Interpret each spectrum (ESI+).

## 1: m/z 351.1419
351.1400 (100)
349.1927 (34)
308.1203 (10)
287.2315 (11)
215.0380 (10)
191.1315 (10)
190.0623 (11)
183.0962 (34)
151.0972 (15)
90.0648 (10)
Composition C16H24NaO7+; not identified further. This ion alone may not settle the call. RT 98 s.

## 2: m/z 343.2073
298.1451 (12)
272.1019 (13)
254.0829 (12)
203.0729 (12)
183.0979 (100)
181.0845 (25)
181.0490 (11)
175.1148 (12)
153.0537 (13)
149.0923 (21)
No formula scored well. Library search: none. RT 96 s.

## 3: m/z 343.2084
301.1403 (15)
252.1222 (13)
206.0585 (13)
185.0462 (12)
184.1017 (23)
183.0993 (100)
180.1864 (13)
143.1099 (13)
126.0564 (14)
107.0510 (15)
Tentative composition C16H32NaO6+. A better scan would help confirm this. Some main peaks are unassigned, so the spectrum may be mixed. RT 99 s.

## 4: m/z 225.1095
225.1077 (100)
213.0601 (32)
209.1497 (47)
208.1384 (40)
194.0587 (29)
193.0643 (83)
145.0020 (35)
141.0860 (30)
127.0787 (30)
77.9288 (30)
No formula scored well. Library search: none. RT 92 s.

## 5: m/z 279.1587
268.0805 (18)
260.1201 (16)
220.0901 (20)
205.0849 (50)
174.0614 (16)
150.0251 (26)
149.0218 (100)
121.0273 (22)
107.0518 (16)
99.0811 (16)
Likely formula C16H22O4 ([M+H]+, ion C16H23O4+). Some main peaks are unassigned, so the spectrum may be mixed. RT 93 s.

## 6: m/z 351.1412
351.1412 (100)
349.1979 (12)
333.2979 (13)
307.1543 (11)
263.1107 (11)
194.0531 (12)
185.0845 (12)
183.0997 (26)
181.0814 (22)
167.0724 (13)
Composition C16H24NaO7+; not identified further. This ion alone may not settle the call. RT 96 s.

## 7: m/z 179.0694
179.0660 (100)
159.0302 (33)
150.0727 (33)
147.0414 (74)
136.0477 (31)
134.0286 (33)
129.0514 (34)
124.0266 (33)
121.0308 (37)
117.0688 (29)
No formula scored well. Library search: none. RT 95 s.

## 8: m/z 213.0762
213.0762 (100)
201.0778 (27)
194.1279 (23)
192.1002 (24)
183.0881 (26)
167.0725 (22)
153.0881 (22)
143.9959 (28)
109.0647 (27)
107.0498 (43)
Tentative composition C10H13O5+. Some main peaks are unassigned, so the spectrum may be mixed. RT 100 s.

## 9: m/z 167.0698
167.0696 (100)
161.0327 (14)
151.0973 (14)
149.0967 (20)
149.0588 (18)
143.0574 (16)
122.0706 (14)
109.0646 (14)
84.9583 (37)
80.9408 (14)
Tentative composition C9H11O3+. Some main peaks are unassigned, so the spectrum may be mixed. RT 89 s.

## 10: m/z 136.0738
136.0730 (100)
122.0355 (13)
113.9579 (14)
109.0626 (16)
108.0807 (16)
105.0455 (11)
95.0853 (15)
Composition C6H11NNaO+; not identified further. This ion alone may not settle the call. RT 89 s.

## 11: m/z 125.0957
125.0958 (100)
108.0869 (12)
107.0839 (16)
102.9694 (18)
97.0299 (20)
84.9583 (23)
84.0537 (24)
Composition C8H13O+; not identified further. A better scan would help confirm this. RT 88 s.

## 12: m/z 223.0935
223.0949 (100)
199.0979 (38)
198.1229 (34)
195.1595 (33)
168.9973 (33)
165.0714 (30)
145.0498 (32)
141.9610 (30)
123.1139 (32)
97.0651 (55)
Tentative composition C10H16NaO4+. A better scan would help confirm this. Some main peaks are unassigned, so the spectrum may be mixed. RT 94 s.

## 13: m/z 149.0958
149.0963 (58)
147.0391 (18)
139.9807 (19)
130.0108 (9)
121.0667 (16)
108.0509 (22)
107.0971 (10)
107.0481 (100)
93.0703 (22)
Likely formula C10H12O ([M+H]+, ion C10H13O+). A better scan would help confirm this. RT 88 s.
Annotated peaks: 93.0703 = C7H9+ (loss of C3H4O); 107.0481 = C7H7O+ (loss of C3H6); 149.0963 = precursor
Possible structures for C10H12O [M+H]+ (probability): Cuminaldehyde, CC(C)c1ccc(C=O)cc1: 0.21; 2-prop-2-enylidenehepta-3,6-dienal, C=CC=C(C=O)C=CCC=C: 0.05; 5-ethylidene-4-prop-2-enylcyclopent-2-en-1-one, C=CCC1C=CC(=O)C1=CC: 0.03; none of these: 0.71

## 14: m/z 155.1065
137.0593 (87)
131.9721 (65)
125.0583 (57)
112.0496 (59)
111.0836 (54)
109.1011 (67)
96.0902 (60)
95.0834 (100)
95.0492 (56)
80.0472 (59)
Composition C9H15O2+; not identified further. Some main peaks are unassigned, so the spectrum may be mixed. RT 93 s.

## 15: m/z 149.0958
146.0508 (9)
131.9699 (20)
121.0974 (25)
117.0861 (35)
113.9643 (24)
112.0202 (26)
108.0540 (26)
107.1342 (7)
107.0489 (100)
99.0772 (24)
Composition C10H13O+; not identified further. May be an in-source fragment. RT 92 s.

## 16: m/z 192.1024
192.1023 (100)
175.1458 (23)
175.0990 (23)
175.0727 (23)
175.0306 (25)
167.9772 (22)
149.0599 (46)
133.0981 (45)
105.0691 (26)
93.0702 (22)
Composition C11H14NO2+; not identified further. Some main peaks are unassigned, so the spectrum may be mixed. RT 90 s.

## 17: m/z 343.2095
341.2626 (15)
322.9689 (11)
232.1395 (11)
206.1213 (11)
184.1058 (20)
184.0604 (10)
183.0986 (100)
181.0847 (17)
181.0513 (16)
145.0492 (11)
Tentative composition C16H32NaO6+. RT 97 s.
Annotated peaks: 145.0492 = C6H9O4+; 181.0847 = C8H14NaO3+; 183.0986 = C8H16NaO3+

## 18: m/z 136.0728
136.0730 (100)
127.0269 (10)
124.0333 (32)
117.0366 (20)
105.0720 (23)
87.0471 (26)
Tentative composition C6H11NNaO+. This ion alone may not settle the call. RT 88 s.

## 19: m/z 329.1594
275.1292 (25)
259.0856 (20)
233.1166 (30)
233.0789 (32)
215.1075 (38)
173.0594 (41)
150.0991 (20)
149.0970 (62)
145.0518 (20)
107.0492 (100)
Likely formula C16H24O7 ([M+H]+, ion C16H25O7+). RT 90 s.

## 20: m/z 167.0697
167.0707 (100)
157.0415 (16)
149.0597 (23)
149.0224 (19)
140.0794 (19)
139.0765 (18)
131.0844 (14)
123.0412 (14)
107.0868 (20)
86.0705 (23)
Tentative composition C9H11O3+. RT 93 s.

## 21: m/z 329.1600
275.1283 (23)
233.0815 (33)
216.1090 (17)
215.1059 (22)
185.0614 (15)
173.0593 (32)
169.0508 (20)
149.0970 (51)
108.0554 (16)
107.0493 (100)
Tentatively Rhododendrin, CC(CCc1ccc(O)cc1)OC1OC(CO)C(O)C(O)C1O or a related isomer (C16H24O7, [M+H]+). RT 91 s.
Annotated peaks: 107.0493 = C7H7O+; 149.0970 = C10H13O+; 173.0593 = C11H9O2+; 215.1059 = C14H15O2+; 233.0815 = C13H13O4+ (loss of C3H12O3); 275.1283 = C16H19O4+ (loss of 3 H2O)
Possible structures for C16H24O7 [M+H]+ (probability): Rhododendrin, CC(CCc1ccc(O)cc1)OC1OC(CO)C(O)C(O)C1O: 0.39; CC(O)CCc1ccc(OC2OC(CO)C(O)C(O)C2O)cc1: 0.38; CC(CCc1ccc(O)cc1)OC1C(O)C(O)OC(CO)C1O: 0.04; none of these: 0.19

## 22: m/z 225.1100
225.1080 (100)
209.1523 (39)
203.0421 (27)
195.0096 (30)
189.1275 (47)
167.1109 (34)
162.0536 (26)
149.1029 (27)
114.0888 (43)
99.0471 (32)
Tentative composition C10H18NaO4+. The call may need more than this one scan. Some main peaks are unassigned, so the spectrum may be mixed. RT 88 s.

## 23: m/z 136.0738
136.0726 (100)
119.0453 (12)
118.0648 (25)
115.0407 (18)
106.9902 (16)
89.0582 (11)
Composition C6H11NNaO+; not identified further. This ion alone may not settle the call. RT 92 s.

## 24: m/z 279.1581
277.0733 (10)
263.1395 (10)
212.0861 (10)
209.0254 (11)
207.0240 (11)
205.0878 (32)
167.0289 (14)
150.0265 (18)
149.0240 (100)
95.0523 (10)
Tentatively Dibutyl phthalate, CCCCOC(=O)c1ccccc1C(=O)OCCCC or a related isomer (C16H22O4, [M+H]+). Class: Benzene and substituted derivatives. RT 94 s.
Annotated peaks: 149.0240 = C8H5O3+
Possible structures for C16H22O4 [M+H]+ (probability): Dibutyl phthalate, CCCCOC(=O)c1ccccc1C(=O)OCCCC: 0.24; none of these: 0.76

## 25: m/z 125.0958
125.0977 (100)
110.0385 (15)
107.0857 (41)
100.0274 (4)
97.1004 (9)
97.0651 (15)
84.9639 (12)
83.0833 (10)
Precursor loses H2O to 107.0857, CO to 97.1004, C2H4 to 97.0651. Low-mass fragments fit 107.0857 C8H11+, 97.1004 C7H13+, 97.0651 C6H9O+. No formula scored well. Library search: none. RT 97 s.

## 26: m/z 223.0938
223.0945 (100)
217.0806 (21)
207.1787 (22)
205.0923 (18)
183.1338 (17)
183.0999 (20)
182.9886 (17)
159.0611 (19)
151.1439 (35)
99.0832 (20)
Tentative composition C10H16NaO4+. A better scan would help confirm this. Some main peaks are unassigned, so the spectrum may be mixed. RT 99 s.

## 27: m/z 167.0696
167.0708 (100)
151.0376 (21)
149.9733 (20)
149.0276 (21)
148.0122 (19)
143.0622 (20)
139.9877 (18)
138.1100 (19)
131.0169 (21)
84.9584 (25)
Tentative composition C9H11O3+. A better scan would help confirm this. Some main peaks are unassigned, so the spectrum may be mixed. RT 90 s.

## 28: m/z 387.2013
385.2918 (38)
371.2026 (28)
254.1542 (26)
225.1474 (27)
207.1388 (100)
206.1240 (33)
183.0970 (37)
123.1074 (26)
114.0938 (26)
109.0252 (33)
Tentative composition C19H31O8+. Some main peaks are unassigned, so the spectrum may be mixed. RT 88 s.

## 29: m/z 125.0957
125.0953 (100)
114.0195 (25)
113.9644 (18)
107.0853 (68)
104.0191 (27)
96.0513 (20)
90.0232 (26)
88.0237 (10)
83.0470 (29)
Tentative composition C8H13O+. RT 100 s.

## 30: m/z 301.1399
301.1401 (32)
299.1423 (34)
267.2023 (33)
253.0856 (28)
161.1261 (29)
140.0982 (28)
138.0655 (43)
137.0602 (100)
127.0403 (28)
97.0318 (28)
Tentative composition C16H22NaO4+. A better scan would help confirm this. Some main peaks are unassigned, so the spectrum may be mixed. RT 95 s.

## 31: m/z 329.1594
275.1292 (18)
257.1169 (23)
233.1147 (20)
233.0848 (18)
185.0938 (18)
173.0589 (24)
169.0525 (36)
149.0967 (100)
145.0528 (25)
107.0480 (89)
Composition C16H25O7+; not identified further. A better scan would help confirm this. RT 93 s.

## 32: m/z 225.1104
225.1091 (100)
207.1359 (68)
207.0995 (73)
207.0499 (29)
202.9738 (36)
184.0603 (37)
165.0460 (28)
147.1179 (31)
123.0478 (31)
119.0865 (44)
Tentative composition C10H18NaO4+. Some main peaks are unassigned, so the spectrum may be mixed. RT 96 s.

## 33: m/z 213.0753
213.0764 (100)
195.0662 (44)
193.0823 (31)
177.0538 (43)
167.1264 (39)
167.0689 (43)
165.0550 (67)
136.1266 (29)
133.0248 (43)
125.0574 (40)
Composition C10H13O5+; not identified further. Some main peaks are unassigned, so the spectrum may be mixed. RT 96 s.

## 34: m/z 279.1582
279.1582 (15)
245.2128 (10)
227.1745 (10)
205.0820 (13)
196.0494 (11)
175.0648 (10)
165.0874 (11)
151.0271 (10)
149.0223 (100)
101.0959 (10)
Tentatively Dibutyl phthalate, CCCCOC(=O)c1ccccc1C(=O)OCCCC or a related isomer (C16H22O4, [M+H]+). Class: Benzene and substituted derivatives. RT 90 s.
Annotated peaks: 101.0959 = C6H13O+; 149.0223 = C8H5O3+; 279.1582 = precursor
Possible structures for C16H22O4 [M+H]+ (probability): Dibutyl phthalate, CCCCOC(=O)c1ccccc1C(=O)OCCCC: 0.24; Butyl isobutyl phthalate, CCCCOC(=O)c1ccccc1C(=O)OCC(C)C: 0.03; none of these: 0.73

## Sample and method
Listed for the study as a whole: Homo sapiens, environmental samples
Instrument: maXis
Preparation in this study: Swab samples extracted and analysed by LC-MS/MS on a maXis QTOF instrument; samples run in 96-well plates.
Material: house floor surface
Project: Amazon skin and environmental samples
